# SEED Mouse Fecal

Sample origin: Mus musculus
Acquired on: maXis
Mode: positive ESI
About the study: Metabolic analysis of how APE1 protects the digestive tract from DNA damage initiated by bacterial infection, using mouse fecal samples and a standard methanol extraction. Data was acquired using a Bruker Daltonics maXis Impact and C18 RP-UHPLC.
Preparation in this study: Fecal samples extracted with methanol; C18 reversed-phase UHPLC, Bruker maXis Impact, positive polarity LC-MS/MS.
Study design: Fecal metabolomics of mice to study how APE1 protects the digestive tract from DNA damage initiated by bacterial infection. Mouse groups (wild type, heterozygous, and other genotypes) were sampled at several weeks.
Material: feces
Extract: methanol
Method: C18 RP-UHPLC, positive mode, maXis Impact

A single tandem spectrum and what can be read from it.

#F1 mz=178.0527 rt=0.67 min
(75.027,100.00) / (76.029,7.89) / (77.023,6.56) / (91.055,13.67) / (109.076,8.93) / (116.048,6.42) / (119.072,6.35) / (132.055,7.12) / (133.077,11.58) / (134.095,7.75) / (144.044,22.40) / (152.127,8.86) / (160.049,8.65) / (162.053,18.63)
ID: Ion formula probably C9H8NO3+. This scan alone may not settle the call. Much of the strong signal is not assigned to this ion.
